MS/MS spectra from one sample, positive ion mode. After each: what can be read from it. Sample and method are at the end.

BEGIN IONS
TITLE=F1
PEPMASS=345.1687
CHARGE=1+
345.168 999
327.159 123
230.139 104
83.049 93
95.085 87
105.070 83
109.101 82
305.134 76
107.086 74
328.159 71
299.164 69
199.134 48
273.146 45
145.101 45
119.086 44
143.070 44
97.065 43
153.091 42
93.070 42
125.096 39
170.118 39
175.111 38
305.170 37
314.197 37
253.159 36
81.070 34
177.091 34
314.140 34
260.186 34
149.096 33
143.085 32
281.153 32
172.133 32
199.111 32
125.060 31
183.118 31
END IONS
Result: Ion formula probably C20H25O5+. Observed at 6.7 min.
Annotated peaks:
81.070 C6H9+
83.049 C5H7O+
93.070 C7H9+
95.085 C7H11+
97.065 C6H9O+
105.070 C8H9+
107.086 C8H11+
109.101 C8H13+
119.086 C9H11+
125.060 C7H9O2+
125.096 C8H13O+
143.070 C7H11O3+
143.085 C11H11+
145.101 C11H13+
149.096 C10H13O+
153.091 C9H13O2+
175.111 C12H15O+
177.091 C11H13O2+
183.118 C14H15+
199.111 C14H15O+
199.134 C11H19O3+
253.159 C18H21O+ (C2H4O4 lost)
281.153 C19H21O2+ (CH2O2 + H2O lost)
299.164 C19H23O3+ (CH2O2 lost)
327.159 C20H23O4+ (H2O lost)
345.168 C20H25O5+ (precursor)

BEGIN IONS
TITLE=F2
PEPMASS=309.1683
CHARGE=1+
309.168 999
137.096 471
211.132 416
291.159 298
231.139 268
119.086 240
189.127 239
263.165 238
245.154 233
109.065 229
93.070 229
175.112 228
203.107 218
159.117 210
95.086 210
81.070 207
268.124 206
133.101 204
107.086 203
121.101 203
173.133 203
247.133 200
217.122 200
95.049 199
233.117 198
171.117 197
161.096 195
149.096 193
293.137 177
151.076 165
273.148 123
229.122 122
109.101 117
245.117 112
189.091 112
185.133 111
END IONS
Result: C17H25O5+; most likely C17H24O5 as [M+H]+. No structure assigned. This scan alone may not settle the call. Observed at 6.7 min.
Annotated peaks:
81.070 C6H9+
93.070 C7H9+
95.049 C6H7O+
95.086 C7H11+
107.086 C8H11+
109.065 C7H9O+
109.101 C8H13+
119.086 C9H11+
121.101 C9H13+
133.101 C10H13+
137.096 C9H13O+
149.096 C10H13O+
151.076 C9H11O2+
159.117 C12H15+
161.096 C11H13O+
171.117 C13H15+
173.133 C13H17+
175.112 C12H15O+
185.133 C14H17+
189.091 C12H13O2+
189.127 C13H17O+
203.107 C13H15O2+
211.132 C12H19O3+ (C5H6O2 lost)
217.122 C14H17O2+ (C3H8O3 lost)
229.122 C15H17O2+ (C2H8O3 lost)
231.139 C15H19O2+ (C2H6O3 lost)
233.117 C14H17O3+ (C3H8O2 lost)
245.117 C15H17O3+ (C2H8O2 lost)
245.154 C16H21O2+ (CH2O2 + H2O lost)
247.133 C15H19O3+ (C2H6O2 lost)
263.165 C16H23O3+ (CH2O2 lost)
273.148 C17H21O3+ (2 H2O lost)
291.159 C17H23O4+ (H2O lost)
293.137 C16H21O5+ (CH4 lost)
309.168 C17H25O5+ (precursor)

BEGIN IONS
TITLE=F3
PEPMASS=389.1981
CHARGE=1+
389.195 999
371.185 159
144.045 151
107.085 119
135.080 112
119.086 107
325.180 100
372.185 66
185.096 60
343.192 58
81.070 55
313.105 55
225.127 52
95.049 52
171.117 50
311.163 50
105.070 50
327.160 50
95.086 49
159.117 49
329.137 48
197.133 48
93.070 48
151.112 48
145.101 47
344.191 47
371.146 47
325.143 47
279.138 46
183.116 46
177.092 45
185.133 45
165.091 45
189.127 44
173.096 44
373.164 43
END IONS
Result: Ion formula probably C22H29O6+. This scan alone may not settle the call. Observed at 6.8 min.
Annotated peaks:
81.070 C6H9+
93.070 C7H9+
95.049 C6H7O+
95.086 C7H11+
105.070 C8H9+
107.085 C8H11+
119.086 C9H11+
135.080 C9H11O+
145.101 C11H13+
151.112 C10H15O+
159.117 C12H15+
165.091 C10H13O2+
171.117 C13H15+
173.096 C12H13O+
177.092 C11H13O2+
183.116 C14H15+
185.096 C13H13O+
185.133 C14H17+
189.127 C13H17O+
197.133 C15H17+
225.127 C16H17O+
279.138 C19H19O2+
311.163 C20H23O3+ (C2H6O3 lost)
325.143 C20H21O4+ (C2H8O2 lost)
325.180 C21H25O3+ (CH2O2 + H2O lost)
327.160 C20H23O4+ (C2H6O2 lost)
329.137 C19H21O5+ (C3H8O lost)
343.192 C21H27O4+ (CH2O2 lost)
371.185 C22H27O5+ (H2O lost)
373.164 C21H25O6+ (CH4 lost)
389.195 C22H29O6+ (precursor)
Possible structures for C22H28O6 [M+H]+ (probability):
Quassin, COC1=CC(C)C2CC3OC(=O)CC4C(C)=C(OC)C(=O)C(C2(C)C1=O)C34C 30%
COC1=CC(C)C2CC3OC(=O)C=C4C(C)C5OCOC5C(C43C)C2(C)C1=O 4%
something else 66%

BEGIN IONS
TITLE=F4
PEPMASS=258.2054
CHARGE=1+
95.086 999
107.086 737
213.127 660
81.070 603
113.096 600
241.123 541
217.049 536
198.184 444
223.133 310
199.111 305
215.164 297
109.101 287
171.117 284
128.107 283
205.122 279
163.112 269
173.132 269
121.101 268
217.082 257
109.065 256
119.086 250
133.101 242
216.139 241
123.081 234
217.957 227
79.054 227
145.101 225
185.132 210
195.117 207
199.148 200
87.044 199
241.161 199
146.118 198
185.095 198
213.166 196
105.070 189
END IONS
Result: Ion formula probably C14H28NO3+. Observed at 6.8 min.
Annotated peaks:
79.054 C6H7+
81.070 C6H9+
87.044 C4H7O2+
95.086 C7H11+
105.070 C8H9+
107.086 C8H11+
109.065 C7H9O+
109.101 C8H13+
113.096 C7H13O+
119.086 C9H11+
121.101 C9H13+
123.081 C8H11O+
128.107 C7H14NO+
133.101 C10H13+
145.101 C11H13+
146.118 C7H16NO2+
163.112 C11H15O+ (C3H13NO2 lost)
173.132 C13H17+ (CH11NO3 lost)
198.184 C12H24NO+ (C2H4O2 lost)
215.164 C12H23O3+ (C2H5N lost)

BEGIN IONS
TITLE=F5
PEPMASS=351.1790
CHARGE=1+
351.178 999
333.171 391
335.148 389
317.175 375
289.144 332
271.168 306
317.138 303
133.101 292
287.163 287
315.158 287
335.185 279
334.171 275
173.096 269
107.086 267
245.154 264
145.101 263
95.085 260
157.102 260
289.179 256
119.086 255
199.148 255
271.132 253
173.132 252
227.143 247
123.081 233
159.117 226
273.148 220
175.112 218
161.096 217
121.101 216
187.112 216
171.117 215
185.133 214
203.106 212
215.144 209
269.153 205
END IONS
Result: C19H27O6+; most likely C19H26O6 as [M+H]+. No structure assigned. Observed at 6.8 min.
Annotated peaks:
95.085 C7H11+
107.086 C8H11+
119.086 C9H11+
121.101 C9H13+
123.081 C8H11O+
133.101 C10H13+
145.101 C11H13+
157.102 C12H13+
159.117 C12H15+
161.096 C11H13O+
171.117 C13H15+
173.096 C12H13O+
173.132 C13H17+
175.112 C12H15O+
185.133 C14H17+
187.112 C13H15O+
199.148 C15H19+
203.106 C13H15O2+
215.144 C15H19O+
227.143 C16H19O+
245.154 C16H21O2+
269.153 C18H21O2+ (CH6O4 lost)
271.132 C17H19O3+ (C2H8O3 lost)
271.168 C18H23O2+ (CH4O4 lost)
273.148 C17H21O3+ (C2H6O3 lost)
287.163 C18H23O3+ (CH2O2 + H2O lost)
289.144 C17H21O4+ (C2H6O2 lost)
289.179 C18H25O3+ (CH2O3 lost)
315.158 C19H23O4+ (2 H2O lost)
317.138 C18H21O5+ (CH6O lost)
333.171 C19H25O5+ (H2O lost)
335.148 C18H23O6+ (CH4 lost)
351.178 C19H27O6+ (precursor)

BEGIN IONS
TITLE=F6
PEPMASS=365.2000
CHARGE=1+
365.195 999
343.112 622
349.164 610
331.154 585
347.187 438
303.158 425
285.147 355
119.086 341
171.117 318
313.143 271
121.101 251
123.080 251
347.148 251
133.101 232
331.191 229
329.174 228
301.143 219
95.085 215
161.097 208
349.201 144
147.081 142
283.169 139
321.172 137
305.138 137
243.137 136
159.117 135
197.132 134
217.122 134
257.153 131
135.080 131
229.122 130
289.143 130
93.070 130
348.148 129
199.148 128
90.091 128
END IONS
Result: Likely calcium adduct ion: CaC16H36NO3Cl+. Observed at 6.8 min.

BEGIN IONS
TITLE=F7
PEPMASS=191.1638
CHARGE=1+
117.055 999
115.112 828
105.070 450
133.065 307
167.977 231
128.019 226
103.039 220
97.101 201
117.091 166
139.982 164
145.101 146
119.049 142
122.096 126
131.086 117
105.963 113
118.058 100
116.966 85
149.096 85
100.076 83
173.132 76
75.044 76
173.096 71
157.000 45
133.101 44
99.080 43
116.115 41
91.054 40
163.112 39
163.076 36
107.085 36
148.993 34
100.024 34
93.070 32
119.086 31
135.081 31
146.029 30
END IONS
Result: Ion formula probably C10H23O3+. Some main peaks are unassigned, so the spectrum may be mixed. Observed at 6.8 min.

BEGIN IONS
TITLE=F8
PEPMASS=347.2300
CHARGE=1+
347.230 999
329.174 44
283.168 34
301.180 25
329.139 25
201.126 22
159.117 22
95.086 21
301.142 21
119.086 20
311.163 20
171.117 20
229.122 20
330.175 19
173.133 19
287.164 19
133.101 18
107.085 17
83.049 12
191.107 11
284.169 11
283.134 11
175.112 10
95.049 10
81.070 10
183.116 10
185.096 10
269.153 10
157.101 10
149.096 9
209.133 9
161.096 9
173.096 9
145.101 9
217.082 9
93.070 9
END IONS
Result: By mass alone: 145.101 C11H13+, 133.101 C10H13+, 119.086 C9H11+, 107.085 C8H11+, 95.086 C7H11+, 93.070 C7H9+, 81.070 C6H9+. Observed at 6.8 min.

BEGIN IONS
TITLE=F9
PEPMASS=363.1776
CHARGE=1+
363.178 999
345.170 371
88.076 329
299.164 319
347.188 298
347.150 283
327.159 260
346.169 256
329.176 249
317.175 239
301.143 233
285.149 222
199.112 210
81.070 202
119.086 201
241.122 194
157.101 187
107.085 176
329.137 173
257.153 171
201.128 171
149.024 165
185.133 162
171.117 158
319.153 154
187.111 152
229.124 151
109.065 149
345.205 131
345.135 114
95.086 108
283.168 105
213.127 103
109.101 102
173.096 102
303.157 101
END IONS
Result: C20H27O6+; most likely C20H26O6 as [M+H]+. No structure assigned. Observed at 6.8 min.
Annotated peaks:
81.070 C6H9+
95.086 C7H11+
107.085 C8H11+
109.065 C7H9O+
109.101 C8H13+
119.086 C9H11+
149.024 C8H5O3+
157.101 C12H13+
171.117 C13H15+
173.096 C12H13O+
185.133 C14H17+
187.111 C13H15O+
199.112 C14H15O+
201.128 C14H17O+
213.127 C15H17O+
229.124 C15H17O2+
241.122 C16H17O2+
257.153 C17H21O2+
283.168 C19H23O2+ (CH4O4 lost)
285.149 C18H21O3+ (C2H6O3 lost)
299.164 C19H23O3+ (CH2O2 + H2O lost)
301.143 C18H21O4+ (C2H6O2 lost)
303.157 C18H23O4+ (C2H4O2 lost)
317.175 C19H25O4+ (CH2O2 lost)
319.153 C18H23O5+ (C2H4O lost)
327.159 C20H23O4+ (2 H2O lost)
329.137 C19H21O5+ (CH6O lost)
345.170 C20H25O5+ (H2O lost)
347.150 C19H23O6+ (CH4 lost)
363.178 C20H27O6+ (precursor)

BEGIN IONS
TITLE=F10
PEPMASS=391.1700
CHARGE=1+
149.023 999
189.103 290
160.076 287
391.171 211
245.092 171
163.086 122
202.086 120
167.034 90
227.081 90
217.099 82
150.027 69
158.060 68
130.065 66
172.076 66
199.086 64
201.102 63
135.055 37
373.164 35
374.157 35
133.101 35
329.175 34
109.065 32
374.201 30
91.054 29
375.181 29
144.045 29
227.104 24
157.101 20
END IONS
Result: By mass alone: 130.065 C9H8N+. Tentative formulas, best first: C16H27N2O9+ (87% of fragment height). Observed at 6.9 min.

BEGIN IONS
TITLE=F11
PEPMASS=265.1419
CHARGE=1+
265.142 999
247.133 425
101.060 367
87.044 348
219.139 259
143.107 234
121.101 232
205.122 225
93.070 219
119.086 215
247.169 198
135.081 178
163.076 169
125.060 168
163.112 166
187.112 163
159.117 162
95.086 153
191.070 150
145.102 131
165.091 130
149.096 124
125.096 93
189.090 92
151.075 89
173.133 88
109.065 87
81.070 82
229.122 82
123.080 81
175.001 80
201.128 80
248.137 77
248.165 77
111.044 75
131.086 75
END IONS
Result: Ion formula probably C15H21O4+. This scan alone may not settle the call. Observed at 6.9 min.
Annotated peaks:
81.070 C6H9+
87.044 C4H7O2+
93.070 C7H9+
95.086 C7H11+
101.060 C5H9O2+
109.065 C7H9O+
111.044 C6H7O2+
119.086 C9H11+
121.101 C9H13+
123.080 C8H11O+
125.060 C7H9O2+
125.096 C8H13O+
131.086 C10H11+
135.081 C9H11O+
143.107 C8H15O2+
145.102 C11H13+
149.096 C10H13O+
151.075 C9H11O2+
159.117 C12H15+
163.076 C10H11O2+
163.112 C11H15O+
165.091 C10H13O2+
173.133 C13H17+ (C2H4O4 lost)
187.112 C13H15O+ (C2H6O3 lost)
189.090 C12H13O2+ (C3H8O2 lost)
191.070 C11H11O3+ (C4H10O lost)
201.128 C14H17O+ (CH2O2 + H2O lost)
205.122 C13H17O2+ (C2H4O2 lost)
219.139 C14H19O2+ (CH2O2 lost)
229.122 C15H17O2+ (2 H2O lost)
247.133 C15H19O3+ (H2O lost)
265.142 C15H21O4+ (precursor)

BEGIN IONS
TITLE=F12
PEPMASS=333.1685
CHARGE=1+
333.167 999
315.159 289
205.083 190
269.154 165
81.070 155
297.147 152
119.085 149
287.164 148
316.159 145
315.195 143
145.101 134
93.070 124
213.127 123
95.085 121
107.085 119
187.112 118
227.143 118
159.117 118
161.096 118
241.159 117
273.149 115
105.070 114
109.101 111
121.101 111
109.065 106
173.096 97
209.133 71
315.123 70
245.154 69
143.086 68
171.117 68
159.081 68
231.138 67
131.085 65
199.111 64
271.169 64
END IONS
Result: C19H25O5+; most likely C19H24O5 as [M+H]+. No structure assigned. Observed at 6.9 min.
Annotated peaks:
81.070 C6H9+
93.070 C7H9+
95.085 C7H11+
105.070 C8H9+
107.085 C8H11+
109.065 C7H9O+
109.101 C8H13+
119.085 C9H11+
121.101 C9H13+
131.085 C10H11+
143.086 C11H11+
145.101 C11H13+
159.081 C11H11O+
159.117 C12H15+
161.096 C11H13O+
171.117 C13H15+
173.096 C12H13O+
187.112 C13H15O+
199.111 C14H15O+
209.133 C16H17+
213.127 C15H17O+
227.143 C16H19O+
231.138 C15H19O2+
241.159 C17H21O+ (C2H4O4 lost)
245.154 C16H21O2+ (C3H4O3 lost)
269.154 C18H21O2+ (CH2O2 + H2O lost)
271.169 C18H23O2+ (CH2O3 lost)
273.149 C17H21O3+ (C2H4O2 lost)
287.164 C18H23O3+ (CH2O2 lost)
297.147 C19H21O3+ (2 H2O lost)
315.159 C19H23O4+ (H2O lost)
333.167 C19H25O5+ (precursor)

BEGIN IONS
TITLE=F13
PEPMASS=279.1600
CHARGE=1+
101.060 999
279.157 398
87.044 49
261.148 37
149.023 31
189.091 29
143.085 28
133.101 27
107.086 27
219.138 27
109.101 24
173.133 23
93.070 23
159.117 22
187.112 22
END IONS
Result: C16H23O4+; most likely C16H22O4 as [M+H]+. No structure assigned. Observed at 6.9 min.
Annotated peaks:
87.044 C4H7O2+
101.060 C5H9O2+
279.157 C16H23O4+ (precursor)

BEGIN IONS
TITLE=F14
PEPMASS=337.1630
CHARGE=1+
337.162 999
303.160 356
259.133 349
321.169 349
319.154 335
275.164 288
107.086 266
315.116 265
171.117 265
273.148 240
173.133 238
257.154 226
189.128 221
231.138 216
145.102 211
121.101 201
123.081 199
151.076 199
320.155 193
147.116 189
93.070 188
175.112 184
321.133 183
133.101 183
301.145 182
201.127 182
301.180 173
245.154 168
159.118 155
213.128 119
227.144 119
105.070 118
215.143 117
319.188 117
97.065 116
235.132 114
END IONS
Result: Ion formula probably C16H26NaO6+. Observed at 6.9 min.
Annotated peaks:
93.070 C7H9+
97.065 C6H9O+
105.070 C8H9+
107.086 C8H11+
121.101 C9H13+
123.081 C8H11O+
133.101 C10H13+
145.102 C11H13+
147.116 C11H15+
151.076 C9H11O2+
159.118 C12H15+
171.117 C13H15+
173.133 C13H17+
175.112 C12H15O+
189.128 C13H17O+
201.127 C14H17O+
213.128 C15H17O+
215.143 C15H19O+
231.138 C15H19O2+
245.154 C16H21O2+ (H5NaO4 lost)
259.133 C16H19O3+ (H7NaO3 lost)
275.164 C15H24NaO3+ (CH2O3 lost)
319.154 C16H24NaO5+ (H2O lost)
321.133 C15H22NaO6+ (CH4 lost)
337.162 C16H26NaO6+ (precursor)

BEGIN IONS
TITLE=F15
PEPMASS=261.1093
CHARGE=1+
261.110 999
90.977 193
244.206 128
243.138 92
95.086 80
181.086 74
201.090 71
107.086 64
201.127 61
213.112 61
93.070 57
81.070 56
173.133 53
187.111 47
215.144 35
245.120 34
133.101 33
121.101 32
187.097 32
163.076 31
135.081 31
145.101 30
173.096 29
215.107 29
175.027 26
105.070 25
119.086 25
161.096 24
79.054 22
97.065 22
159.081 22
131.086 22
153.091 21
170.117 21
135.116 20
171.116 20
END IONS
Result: C13H18NaO4+; most likely C13H18O4 as [M+Na]+. No structure assigned. This scan alone may not settle the call. Observed at 7.0 min.
Annotated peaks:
79.054 C6H7+
81.070 C6H9+
93.070 C7H9+
95.086 C7H11+
97.065 C6H9O+
105.070 C8H9+
107.086 C8H11+
119.086 C9H11+
121.101 C9H13+
131.086 C10H11+
133.101 C10H13+
135.081 C9H11O+
135.116 C10H15+
145.101 C11H13+
153.091 C9H13O2+
159.081 C11H11O+
161.096 C11H13O+
163.076 C10H11O2+ (C3H7NaO2 lost)
173.096 C12H13O+ (CH5NaO3 lost)
181.086 C10H13O3+ (C3H5NaO lost)
187.097 C9H15O4+ (C4H3Na lost)
187.111 C13H15O+ (H3NaO3 lost)
201.090 C13H13O2+ (H5NaO2 lost)
213.112 C11H17O4+ (C2HNa lost)
261.110 C13H18NaO4+ (precursor)

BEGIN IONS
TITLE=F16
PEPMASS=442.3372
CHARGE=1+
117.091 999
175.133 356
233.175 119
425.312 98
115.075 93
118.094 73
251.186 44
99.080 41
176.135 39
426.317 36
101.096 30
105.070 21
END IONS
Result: [M+NH4]+ of C21H44O8, probably PPG (7), CC(O)COC(C)COC(C)COC(C)COC(C)COC(C)COC(C)CO. Observed at 7.0 min.
Annotated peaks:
99.080 C6H11O+
115.075 C6H11O2+
117.091 C6H13O2+
175.133 C9H19O3+
233.175 C12H25O4+
251.186 C12H27O5+
425.312 C21H45O8+ (NH3 lost)
Possible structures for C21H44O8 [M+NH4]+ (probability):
PPG (7), CC(O)COC(C)COC(C)COC(C)COC(C)COC(C)COC(C)CO 75%
CC(O)COCC(C)OCC(C)OCC(C)OCC(C)OCC(C)OCC(C)O 4%
something else 21%

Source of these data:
Source given for the study: environmental samples
MS platform: Q Exactive
Preparation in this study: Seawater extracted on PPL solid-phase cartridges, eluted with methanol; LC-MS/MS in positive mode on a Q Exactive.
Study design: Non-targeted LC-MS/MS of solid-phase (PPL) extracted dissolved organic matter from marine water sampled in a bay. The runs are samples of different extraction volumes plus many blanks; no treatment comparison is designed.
Material: seawater dissolved organic matter
Extract: PPL solid-phase extraction
Method: positive mode
Title: Marine DOM Hawaii K-Bay Survey
